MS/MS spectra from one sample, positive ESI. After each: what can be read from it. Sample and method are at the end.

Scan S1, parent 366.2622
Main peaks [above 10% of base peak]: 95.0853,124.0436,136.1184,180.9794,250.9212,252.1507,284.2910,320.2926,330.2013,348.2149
Best ion formula, uncertain: C21H36NO4+. This scan alone may not settle the call. Observed at 1991 s.

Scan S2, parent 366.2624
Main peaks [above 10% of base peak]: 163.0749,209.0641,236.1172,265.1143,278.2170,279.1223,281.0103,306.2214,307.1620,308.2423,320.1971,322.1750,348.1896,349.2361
Best ion formula, uncertain: C21H36NO4+. This scan alone may not settle the call. Much of the strong signal is not assigned to this ion. Observed at 2023 s.

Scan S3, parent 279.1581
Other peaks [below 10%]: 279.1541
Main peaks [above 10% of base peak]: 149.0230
Ion C16H23O4+, likely [M+H]+ of C16H22O4; structure open. Estimated probability 0.74. Observed at 1996 s.
Possible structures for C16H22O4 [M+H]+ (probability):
Dibutyl phthalate, CCCCOC(=O)c1ccccc1C(=O)OCCCC 22%
Octyl hydrogen phthalate, CCCCCCCCOC(=O)c1ccccc1C(=O)O 5%
Diisobutyl phthalate, CC(C)COC(=O)c1ccccc1C(=O)OCC(C)C 4%
something else 69%
Annotated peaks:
m/z 149.0230 C8H5O3+

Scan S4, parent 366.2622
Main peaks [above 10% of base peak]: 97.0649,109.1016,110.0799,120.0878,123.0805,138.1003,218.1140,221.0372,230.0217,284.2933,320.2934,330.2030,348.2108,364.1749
Best ion formula, uncertain: C21H36NO4+. This scan alone may not settle the call. Observed at 1977 s.

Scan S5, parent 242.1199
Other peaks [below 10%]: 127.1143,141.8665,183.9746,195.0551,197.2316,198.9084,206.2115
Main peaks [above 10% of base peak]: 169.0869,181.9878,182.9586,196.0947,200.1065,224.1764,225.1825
Best ion formula, uncertain: C12H20NO2S+. This scan alone may not settle the call. Much of the strong signal is not assigned to this ion. Observed at 2014 s.

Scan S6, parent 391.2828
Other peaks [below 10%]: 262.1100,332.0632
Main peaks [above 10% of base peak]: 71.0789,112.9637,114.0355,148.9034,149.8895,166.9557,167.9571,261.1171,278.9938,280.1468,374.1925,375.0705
Best ion formula, uncertain: C24H39O4+. This scan alone may not settle the call. Much of the strong signal is not assigned to this ion. Observed at 2003 s.

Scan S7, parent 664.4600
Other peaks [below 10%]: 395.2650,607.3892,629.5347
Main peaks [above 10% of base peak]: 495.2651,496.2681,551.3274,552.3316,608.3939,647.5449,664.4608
Tentatively Tris(2,4-di-tert-butylphenyl)phosphate, CC(C)(C)c1ccc(OP(=O)(Oc2ccc(C(C)(C)C)cc2C(C)(C)C)Oc2ccc(C(C)(C)C)cc2C(C)(C)C)c(C(C)(C)C)c1 or a related isomer (C42H63O4P, [M+H]+). The selected precursor is its M+1 isotope peak. Estimated probability 0.51. Observed at 1994 s.

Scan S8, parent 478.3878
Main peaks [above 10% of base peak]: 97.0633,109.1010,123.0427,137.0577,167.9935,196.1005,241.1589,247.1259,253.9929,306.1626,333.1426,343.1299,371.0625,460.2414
Best ion formula, uncertain: C29H52NO4+. This scan alone may not settle the call. Observed at 1980 s.

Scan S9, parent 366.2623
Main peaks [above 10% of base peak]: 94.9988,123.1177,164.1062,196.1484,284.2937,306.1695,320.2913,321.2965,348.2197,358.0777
Best ion formula, uncertain: C21H36NO4+. This scan alone may not settle the call. Observed at 2033 s.

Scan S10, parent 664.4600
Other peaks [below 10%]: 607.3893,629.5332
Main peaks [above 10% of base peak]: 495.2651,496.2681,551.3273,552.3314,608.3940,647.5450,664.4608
Best ion formula, uncertain: C42H64O4P+. The selected precursor is its M+1 isotope peak. Observed at 2005 s.

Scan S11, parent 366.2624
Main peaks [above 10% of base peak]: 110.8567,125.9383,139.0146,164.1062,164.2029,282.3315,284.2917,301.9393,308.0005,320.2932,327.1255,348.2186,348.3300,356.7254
Best ion formula, uncertain: C21H36NO4+. This scan alone may not settle the call. Observed at 2022 s.

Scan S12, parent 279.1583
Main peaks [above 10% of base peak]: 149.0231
Ion C16H23O4+, likely [M+H]+ of C16H22O4; structure open. Estimated probability 0.84. Observed at 1968 s.
Possible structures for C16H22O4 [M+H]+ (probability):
Dibutyl phthalate, CCCCOC(=O)c1ccccc1C(=O)OCCCC 30%
Diisobutyl phthalate, CC(C)COC(=O)c1ccccc1C(=O)OCC(C)C 5%
Octyl hydrogen phthalate, CCCCCCCCOC(=O)c1ccccc1C(=O)O 5%
something else 60%
Annotated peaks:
m/z 149.0231 C8H5O3+

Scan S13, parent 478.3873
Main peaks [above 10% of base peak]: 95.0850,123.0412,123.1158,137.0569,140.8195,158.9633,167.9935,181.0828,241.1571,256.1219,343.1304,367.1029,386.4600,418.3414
Best ion formula, uncertain: C29H52NO4+. This scan alone may not settle the call. Observed at 2008 s.

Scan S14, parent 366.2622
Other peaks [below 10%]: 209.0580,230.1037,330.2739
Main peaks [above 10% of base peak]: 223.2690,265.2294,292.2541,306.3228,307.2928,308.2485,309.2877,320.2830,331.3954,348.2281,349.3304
Best ion formula, uncertain: C21H36NO4+. This scan alone may not settle the call. Much of the strong signal is not assigned to this ion. Observed at 1992 s.

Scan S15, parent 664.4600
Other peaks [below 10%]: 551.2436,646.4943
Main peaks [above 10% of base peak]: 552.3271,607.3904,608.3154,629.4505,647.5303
Best ion formula, uncertain: C42H64O4P+. The selected precursor is its M+1 isotope peak. Observed at 2006 s.

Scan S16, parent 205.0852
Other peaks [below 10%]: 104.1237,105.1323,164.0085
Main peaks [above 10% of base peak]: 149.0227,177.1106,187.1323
Losses from the precursor: C4H8 to 149.0227. Ranked ion formulas (unconfirmed): C12H13O3+, score 0.24. Observed at 1955 s.

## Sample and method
MS platform: LTQ Velos ETD
Run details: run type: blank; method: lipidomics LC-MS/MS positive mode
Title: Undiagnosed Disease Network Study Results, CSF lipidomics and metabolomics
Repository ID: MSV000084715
